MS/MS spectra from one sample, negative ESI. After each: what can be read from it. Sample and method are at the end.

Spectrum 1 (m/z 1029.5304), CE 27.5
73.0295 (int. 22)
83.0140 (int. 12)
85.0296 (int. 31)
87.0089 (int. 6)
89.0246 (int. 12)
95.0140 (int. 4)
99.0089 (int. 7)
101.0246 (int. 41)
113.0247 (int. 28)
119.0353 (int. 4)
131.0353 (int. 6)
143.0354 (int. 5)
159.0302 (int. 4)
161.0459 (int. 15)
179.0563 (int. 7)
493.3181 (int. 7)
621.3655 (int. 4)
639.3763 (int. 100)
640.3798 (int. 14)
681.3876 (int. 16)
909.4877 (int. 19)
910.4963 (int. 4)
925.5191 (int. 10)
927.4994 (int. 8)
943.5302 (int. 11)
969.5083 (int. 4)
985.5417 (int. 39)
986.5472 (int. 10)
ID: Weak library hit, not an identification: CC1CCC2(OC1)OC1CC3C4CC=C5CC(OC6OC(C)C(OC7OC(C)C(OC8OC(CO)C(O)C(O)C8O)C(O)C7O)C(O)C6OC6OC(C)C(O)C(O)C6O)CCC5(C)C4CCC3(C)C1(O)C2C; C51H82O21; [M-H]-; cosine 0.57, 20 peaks. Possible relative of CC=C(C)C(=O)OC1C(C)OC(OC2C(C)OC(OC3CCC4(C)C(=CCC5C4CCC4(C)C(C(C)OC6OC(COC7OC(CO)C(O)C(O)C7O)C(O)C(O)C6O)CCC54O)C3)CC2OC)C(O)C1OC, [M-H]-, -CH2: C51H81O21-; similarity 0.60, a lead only. Losses from the precursor: CO2 to 985.5417, C3H2O3 to 943.5302. By mass alone: 161.0459 C6H9O5-, 131.0353 C5H7O4-, 113.0247 C5H5O3-, 101.0246 C4H5O3-, 99.0089 C4H3O3-, 89.0246 C3H5O3-, 87.0089 C3H3O3-, 85.0296 C4H5O2-, 83.0140 C4H3O2-, 73.0295 C3H5O2-.

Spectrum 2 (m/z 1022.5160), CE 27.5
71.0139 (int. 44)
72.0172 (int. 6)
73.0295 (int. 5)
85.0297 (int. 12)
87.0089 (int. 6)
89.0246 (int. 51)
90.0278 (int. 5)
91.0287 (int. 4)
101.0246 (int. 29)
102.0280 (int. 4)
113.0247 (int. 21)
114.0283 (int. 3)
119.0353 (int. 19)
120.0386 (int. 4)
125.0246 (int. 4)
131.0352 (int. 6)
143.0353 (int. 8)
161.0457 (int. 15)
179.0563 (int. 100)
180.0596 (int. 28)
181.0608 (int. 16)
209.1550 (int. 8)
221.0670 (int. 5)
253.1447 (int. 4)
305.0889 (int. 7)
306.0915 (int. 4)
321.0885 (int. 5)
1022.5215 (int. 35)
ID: By mass alone: 161.0457 C6H9O5-, 143.0353 C6H7O4-, 131.0352 C5H7O4-, 119.0353 C4H7O4-, 113.0247 C5H5O3-, 101.0246 C4H5O3-, 89.0246 C3H5O3-, 87.0089 C3H3O3-, 85.0297 C4H5O2-, 71.0139 C3H3O2-.

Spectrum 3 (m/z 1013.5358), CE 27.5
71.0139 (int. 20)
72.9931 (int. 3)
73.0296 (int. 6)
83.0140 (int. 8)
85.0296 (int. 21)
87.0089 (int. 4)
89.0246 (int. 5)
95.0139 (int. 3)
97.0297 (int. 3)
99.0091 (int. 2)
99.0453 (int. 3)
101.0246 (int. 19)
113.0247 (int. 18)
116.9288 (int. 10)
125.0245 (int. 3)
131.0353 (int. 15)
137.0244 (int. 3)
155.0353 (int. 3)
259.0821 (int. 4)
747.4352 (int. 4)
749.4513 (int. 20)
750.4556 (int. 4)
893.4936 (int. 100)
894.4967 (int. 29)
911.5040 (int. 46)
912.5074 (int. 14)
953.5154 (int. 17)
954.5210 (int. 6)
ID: Losses from the precursor: C2H4O2 to 953.5154. By mass alone: 131.0353 C5H7O4-, 113.0247 C5H5O3-, 101.0246 C4H5O3-, 85.0296 C4H5O2-, 83.0140 C4H3O2-, 73.0296 C3H5O2-, 71.0139 C3H3O2-.

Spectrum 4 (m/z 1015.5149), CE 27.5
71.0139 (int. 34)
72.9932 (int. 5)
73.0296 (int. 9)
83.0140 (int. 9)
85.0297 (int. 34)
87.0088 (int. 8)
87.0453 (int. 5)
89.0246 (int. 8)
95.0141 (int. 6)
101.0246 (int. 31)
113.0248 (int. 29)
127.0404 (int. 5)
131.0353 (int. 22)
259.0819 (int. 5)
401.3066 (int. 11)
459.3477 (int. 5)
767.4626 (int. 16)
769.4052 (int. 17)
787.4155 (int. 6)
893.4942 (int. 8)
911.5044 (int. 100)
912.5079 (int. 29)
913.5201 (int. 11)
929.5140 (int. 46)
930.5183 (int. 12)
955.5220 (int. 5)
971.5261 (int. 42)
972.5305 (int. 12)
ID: Losses from the precursor: CO2 to 971.5261. By mass alone: 131.0353 C5H7O4-, 113.0248 C5H5O3-, 101.0246 C4H5O3-, 95.0141 C5H3O2-, 89.0246 C3H5O3-, 87.0088 C3H3O3-, 85.0297 C4H5O2-, 83.0140 C4H3O2-, 73.0296 C3H5O2-, 72.9932 C2HO3-, 71.0139 C3H3O2-.

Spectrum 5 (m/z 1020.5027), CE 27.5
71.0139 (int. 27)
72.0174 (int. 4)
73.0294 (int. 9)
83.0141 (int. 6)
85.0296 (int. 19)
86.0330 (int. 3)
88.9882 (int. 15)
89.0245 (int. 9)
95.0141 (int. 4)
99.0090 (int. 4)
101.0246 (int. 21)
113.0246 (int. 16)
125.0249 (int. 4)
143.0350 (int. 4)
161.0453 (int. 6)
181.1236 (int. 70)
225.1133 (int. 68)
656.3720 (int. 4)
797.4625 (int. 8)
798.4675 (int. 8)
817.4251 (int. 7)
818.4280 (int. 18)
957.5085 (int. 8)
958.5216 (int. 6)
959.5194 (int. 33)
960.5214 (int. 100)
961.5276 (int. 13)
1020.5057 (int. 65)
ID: By mass alone: 113.0246 C5H5O3-, 101.0246 C4H5O3-, 89.0245 C3H5O3-, 85.0296 C4H5O2-, 83.0141 C4H3O2-, 73.0294 C3H5O2-, 71.0139 C3H3O2-.

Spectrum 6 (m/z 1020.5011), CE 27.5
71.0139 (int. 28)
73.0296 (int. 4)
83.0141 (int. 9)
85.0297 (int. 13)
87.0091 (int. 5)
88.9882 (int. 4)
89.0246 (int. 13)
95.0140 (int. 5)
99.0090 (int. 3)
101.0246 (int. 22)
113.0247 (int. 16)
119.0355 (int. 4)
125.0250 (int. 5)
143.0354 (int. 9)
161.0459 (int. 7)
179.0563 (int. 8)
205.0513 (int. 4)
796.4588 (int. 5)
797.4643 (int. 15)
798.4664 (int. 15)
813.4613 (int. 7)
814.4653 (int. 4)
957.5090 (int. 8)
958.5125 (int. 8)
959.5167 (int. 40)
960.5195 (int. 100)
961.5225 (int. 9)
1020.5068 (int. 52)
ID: By mass alone: 161.0459 C6H9O5-, 143.0354 C6H7O4-, 113.0247 C5H5O3-, 101.0246 C4H5O3-, 95.0140 C5H3O2-, 89.0246 C3H5O3-, 87.0091 C3H3O3-, 85.0297 C4H5O2-, 83.0141 C4H3O2-, 71.0139 C3H3O2-.

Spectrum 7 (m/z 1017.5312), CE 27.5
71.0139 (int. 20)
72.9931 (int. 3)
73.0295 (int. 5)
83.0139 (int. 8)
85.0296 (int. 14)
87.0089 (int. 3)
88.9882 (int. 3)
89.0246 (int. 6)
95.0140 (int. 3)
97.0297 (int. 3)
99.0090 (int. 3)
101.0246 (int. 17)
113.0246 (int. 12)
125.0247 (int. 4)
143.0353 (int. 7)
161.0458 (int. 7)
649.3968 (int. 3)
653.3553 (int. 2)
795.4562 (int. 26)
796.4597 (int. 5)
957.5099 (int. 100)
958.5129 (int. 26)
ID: By mass alone: 161.0458 C6H9O5-, 143.0353 C6H7O4-, 113.0246 C5H5O3-, 101.0246 C4H5O3-, 89.0246 C3H5O3-, 85.0296 C4H5O2-, 83.0139 C4H3O2-, 71.0139 C3H3O2-.

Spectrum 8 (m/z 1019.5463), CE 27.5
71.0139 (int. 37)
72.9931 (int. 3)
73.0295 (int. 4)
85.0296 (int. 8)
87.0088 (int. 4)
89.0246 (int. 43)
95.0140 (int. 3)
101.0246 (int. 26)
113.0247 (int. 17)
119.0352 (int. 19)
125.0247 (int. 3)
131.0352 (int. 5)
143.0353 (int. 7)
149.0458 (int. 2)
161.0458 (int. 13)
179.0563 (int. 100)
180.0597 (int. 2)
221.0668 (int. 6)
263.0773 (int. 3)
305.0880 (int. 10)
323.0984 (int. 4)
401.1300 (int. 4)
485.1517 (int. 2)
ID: By mass alone: 161.0458 C6H9O5-, 143.0353 C6H7O4-, 131.0352 C5H7O4-, 119.0352 C4H7O4-, 113.0247 C5H5O3-, 101.0246 C4H5O3-, 89.0246 C3H5O3-, 85.0296 C4H5O2-, 71.0139 C3H3O2-.

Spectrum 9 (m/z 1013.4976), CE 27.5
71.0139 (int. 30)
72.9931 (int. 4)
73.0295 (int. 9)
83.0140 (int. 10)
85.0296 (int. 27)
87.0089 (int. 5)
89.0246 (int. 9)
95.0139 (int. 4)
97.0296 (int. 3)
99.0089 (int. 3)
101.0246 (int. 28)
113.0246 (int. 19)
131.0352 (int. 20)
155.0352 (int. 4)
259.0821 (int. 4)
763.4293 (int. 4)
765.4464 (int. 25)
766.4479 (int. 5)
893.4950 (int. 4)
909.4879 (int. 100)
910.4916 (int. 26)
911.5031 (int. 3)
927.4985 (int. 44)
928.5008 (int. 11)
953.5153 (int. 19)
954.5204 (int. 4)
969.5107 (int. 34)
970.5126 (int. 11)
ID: Losses from the precursor: CO2 to 969.5107, C3H2O3 to 927.4985. By mass alone: 131.0352 C5H7O4-, 113.0246 C5H5O3-, 101.0246 C4H5O3-, 89.0246 C3H5O3-, 85.0296 C4H5O2-, 83.0140 C4H3O2-, 73.0295 C3H5O2-, 71.0139 C3H3O2-.

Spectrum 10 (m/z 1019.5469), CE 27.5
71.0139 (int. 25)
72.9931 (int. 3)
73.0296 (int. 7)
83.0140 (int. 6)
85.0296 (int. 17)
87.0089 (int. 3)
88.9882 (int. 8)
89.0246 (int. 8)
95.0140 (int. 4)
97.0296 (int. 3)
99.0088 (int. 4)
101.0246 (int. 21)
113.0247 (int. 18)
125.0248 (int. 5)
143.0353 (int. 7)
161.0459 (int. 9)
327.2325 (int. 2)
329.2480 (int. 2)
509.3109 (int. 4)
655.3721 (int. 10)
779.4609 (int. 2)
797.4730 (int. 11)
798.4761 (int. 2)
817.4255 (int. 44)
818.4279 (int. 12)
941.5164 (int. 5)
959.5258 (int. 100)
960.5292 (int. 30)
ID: By mass alone: 161.0459 C6H9O5-, 143.0353 C6H7O4-, 113.0247 C5H5O3-, 101.0246 C4H5O3-, 89.0246 C3H5O3-, 85.0296 C4H5O2-, 83.0140 C4H3O2-, 73.0296 C3H5O2-, 71.0139 C3H3O2-.

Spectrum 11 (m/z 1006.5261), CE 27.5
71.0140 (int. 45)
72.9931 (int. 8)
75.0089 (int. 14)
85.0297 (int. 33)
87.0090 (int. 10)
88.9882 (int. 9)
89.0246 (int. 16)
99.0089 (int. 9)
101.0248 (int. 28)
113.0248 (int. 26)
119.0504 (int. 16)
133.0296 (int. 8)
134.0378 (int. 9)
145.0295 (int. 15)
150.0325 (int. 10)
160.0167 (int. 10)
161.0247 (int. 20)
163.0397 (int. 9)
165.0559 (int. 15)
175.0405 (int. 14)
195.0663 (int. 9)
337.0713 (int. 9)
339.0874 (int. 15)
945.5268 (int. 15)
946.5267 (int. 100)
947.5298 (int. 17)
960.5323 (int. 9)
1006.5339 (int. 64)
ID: By mass alone: 113.0248 C5H5O3-, 101.0248 C4H5O3-, 99.0089 C4H3O3-, 89.0246 C3H5O3-, 87.0090 C3H3O3-, 85.0297 C4H5O2-, 75.0089 C2H3O3-, 72.9931 C2HO3-, 71.0140 C3H3O2-.

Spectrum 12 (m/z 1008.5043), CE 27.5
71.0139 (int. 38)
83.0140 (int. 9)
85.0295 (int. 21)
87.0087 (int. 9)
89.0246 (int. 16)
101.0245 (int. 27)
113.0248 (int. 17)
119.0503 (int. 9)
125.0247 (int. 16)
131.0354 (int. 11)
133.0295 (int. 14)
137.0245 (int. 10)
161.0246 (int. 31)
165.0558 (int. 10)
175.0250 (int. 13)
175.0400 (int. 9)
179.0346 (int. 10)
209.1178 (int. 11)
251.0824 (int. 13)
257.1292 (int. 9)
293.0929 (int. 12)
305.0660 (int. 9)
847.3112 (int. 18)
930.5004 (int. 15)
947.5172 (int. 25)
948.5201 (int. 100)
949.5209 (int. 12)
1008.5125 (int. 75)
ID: By mass alone: 131.0354 C5H7O4-, 125.0247 C6H5O3-, 113.0248 C5H5O3-, 101.0245 C4H5O3-, 89.0246 C3H5O3-, 87.0087 C3H3O3-, 85.0295 C4H5O2-, 83.0140 C4H3O2-, 71.0139 C3H3O2-.

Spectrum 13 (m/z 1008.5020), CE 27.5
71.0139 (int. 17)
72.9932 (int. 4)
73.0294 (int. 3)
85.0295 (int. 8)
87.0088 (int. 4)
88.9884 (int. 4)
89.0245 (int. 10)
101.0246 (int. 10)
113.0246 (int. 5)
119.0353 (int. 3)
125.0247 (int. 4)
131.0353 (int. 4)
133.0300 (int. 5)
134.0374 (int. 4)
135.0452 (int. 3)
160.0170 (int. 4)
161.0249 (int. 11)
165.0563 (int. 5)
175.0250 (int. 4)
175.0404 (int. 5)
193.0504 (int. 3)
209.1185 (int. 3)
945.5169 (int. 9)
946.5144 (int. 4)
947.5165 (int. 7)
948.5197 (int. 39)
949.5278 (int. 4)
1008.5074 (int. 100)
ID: By mass alone: 131.0353 C5H7O4-, 125.0247 C6H5O3-, 119.0353 C4H7O4-, 113.0246 C5H5O3-, 101.0246 C4H5O3-, 89.0245 C3H5O3-, 87.0088 C3H3O3-, 85.0295 C4H5O2-, 73.0294 C3H5O2-, 72.9932 C2HO3-, 71.0139 C3H3O2-.

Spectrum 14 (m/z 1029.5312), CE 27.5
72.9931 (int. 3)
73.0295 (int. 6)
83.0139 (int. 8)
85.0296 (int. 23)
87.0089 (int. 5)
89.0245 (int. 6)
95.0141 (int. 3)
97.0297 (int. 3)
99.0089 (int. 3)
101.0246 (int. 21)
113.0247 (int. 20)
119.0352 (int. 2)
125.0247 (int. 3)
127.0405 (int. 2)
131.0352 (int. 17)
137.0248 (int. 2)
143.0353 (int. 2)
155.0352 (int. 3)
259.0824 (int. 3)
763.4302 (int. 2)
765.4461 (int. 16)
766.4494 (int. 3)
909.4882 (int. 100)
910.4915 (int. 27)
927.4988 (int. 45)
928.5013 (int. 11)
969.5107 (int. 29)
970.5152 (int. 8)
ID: Losses from the precursor: C2H4O2 to 969.5107. By mass alone: 131.0352 C5H7O4-, 113.0247 C5H5O3-, 101.0246 C4H5O3-, 89.0245 C3H5O3-, 87.0089 C3H3O3-, 85.0296 C4H5O2-, 83.0139 C4H3O2-, 73.0295 C3H5O2-.

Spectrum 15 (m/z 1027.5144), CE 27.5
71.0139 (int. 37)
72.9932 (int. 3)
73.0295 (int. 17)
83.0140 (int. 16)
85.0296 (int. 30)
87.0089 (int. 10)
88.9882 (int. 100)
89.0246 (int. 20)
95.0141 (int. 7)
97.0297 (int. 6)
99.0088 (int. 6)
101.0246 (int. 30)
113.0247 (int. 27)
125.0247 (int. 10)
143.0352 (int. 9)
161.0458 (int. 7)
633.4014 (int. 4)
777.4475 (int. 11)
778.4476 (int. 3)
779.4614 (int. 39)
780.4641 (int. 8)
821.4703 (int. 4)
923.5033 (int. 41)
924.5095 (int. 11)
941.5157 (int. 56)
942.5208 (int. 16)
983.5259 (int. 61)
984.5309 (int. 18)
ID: Losses from the precursor: CO2 to 983.5259, C3H2O3 to 941.5157. By mass alone: 161.0458 C6H9O5-, 143.0352 C6H7O4-, 125.0247 C6H5O3-, 113.0247 C5H5O3-, 101.0246 C4H5O3-, 99.0088 C4H3O3-, 97.0297 C5H5O2-, 95.0141 C5H3O2-, 89.0246 C3H5O3-, 87.0089 C3H3O3-, 85.0296 C4H5O2-, 83.0140 C4H3O2-, 73.0295 C3H5O2-, 71.0139 C3H3O2-.

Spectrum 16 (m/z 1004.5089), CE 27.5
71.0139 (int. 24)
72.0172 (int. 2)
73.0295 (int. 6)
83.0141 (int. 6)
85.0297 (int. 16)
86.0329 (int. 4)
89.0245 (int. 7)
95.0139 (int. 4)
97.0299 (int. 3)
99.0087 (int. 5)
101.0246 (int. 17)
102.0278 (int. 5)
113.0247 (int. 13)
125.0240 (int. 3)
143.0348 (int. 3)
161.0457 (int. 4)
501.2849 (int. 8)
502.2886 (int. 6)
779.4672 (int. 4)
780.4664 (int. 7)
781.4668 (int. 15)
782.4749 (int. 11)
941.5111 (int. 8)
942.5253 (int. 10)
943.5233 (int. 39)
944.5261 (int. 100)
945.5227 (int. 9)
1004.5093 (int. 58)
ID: By mass alone: 113.0247 C5H5O3-, 101.0246 C4H5O3-, 89.0245 C3H5O3-, 85.0297 C4H5O2-, 83.0141 C4H3O2-, 73.0295 C3H5O2-, 71.0139 C3H3O2-.

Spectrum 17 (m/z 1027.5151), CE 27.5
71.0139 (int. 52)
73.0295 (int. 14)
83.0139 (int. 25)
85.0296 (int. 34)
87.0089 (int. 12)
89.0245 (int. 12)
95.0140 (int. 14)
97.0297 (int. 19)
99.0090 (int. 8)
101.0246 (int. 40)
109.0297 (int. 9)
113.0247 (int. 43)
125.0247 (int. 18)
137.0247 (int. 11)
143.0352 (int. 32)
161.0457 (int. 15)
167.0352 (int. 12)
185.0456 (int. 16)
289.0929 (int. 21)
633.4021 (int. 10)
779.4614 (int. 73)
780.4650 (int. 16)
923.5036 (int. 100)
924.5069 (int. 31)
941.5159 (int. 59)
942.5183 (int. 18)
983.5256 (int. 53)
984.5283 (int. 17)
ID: Losses from the precursor: CO2 to 983.5256, C3H2O3 to 941.5159. By mass alone: 161.0457 C6H9O5-, 143.0352 C6H7O4-, 125.0247 C6H5O3-, 113.0247 C5H5O3-, 109.0297 C6H5O2-, 101.0246 C4H5O3-, 99.0090 C4H3O3-, 97.0297 C5H5O2-, 95.0140 C5H3O2-, 89.0245 C3H5O3-, 87.0089 C3H3O3-, 85.0296 C4H5O2-, 83.0139 C4H3O2-, 73.0295 C3H5O2-, 71.0139 C3H3O2-.

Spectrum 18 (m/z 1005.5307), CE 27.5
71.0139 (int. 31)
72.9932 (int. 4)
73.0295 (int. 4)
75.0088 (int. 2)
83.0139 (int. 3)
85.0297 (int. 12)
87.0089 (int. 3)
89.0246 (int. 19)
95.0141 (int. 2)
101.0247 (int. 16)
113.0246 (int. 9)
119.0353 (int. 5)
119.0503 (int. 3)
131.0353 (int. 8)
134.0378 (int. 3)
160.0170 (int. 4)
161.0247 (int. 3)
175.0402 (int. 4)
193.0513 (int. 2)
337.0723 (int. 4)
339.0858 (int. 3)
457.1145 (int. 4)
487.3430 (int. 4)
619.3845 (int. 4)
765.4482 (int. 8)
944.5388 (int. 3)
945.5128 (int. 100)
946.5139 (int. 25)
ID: Losses from the precursor: C2H4O2 to 945.5128. By mass alone: 131.0353 C5H7O4-, 119.0353 C4H7O4-, 113.0246 C5H5O3-, 101.0247 C4H5O3-, 89.0246 C3H5O3-, 85.0297 C4H5O2-, 71.0139 C3H3O2-.

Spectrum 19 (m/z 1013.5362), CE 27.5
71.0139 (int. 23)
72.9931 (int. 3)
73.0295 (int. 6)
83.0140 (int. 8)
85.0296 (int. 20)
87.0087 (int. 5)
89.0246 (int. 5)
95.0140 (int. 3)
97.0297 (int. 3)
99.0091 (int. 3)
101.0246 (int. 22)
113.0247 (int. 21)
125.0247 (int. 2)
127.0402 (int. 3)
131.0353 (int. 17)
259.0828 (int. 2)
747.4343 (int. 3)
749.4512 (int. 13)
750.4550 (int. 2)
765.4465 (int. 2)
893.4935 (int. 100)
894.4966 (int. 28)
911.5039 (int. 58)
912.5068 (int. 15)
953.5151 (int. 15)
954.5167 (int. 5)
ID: By mass alone: 131.0353 C5H7O4-, 113.0247 C5H5O3-, 101.0246 C4H5O3-, 89.0246 C3H5O3-, 85.0296 C4H5O2-, 83.0140 C4H3O2-, 73.0295 C3H5O2-, 71.0139 C3H3O2-.

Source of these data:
Study organism: Ziziphus jujuba
Instrument: Q Exactive
Title: Reference metabolome of Ziziphus jujuba, several tissues, redundant spectra removed
